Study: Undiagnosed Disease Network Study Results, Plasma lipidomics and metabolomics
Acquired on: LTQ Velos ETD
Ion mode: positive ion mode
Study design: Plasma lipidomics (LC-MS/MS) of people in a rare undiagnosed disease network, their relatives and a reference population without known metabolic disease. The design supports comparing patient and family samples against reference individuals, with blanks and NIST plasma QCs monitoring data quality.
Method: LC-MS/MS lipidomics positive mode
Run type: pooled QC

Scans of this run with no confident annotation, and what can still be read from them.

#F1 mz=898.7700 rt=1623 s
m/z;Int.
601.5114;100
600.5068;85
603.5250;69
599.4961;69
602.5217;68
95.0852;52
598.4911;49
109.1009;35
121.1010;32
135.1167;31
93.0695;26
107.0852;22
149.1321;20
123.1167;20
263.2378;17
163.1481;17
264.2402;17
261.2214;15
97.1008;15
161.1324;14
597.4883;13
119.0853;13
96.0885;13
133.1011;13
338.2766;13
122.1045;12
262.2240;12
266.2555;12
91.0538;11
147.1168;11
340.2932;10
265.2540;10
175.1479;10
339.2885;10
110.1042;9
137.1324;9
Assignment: Tentative composition C57H102NO6+. The selected precursor is its M+2 isotope peak.

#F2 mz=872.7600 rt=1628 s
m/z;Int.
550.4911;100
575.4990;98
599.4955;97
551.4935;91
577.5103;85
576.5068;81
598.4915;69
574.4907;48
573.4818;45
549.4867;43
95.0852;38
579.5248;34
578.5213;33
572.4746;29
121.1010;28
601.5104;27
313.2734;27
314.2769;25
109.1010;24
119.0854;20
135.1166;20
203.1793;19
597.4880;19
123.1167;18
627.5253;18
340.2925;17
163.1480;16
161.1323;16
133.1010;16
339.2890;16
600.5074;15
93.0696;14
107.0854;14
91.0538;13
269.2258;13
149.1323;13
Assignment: Composition C55H100NO6+; not identified further. The selected precursor is its M+2 isotope peak.

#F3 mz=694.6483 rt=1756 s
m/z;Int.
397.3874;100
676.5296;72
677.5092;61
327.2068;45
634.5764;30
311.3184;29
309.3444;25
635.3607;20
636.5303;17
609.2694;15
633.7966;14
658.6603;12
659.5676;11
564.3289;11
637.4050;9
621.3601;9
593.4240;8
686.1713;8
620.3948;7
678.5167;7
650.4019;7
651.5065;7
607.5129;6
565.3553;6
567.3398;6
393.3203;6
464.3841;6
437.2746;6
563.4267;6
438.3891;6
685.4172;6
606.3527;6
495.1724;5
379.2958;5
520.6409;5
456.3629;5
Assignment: Tentative composition C47H84NO2+.

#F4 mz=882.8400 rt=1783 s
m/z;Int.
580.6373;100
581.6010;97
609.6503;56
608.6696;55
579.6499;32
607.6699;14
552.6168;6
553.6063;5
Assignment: Tentative composition C55H110NO6+. The selected precursor is its M+2 isotope peak.
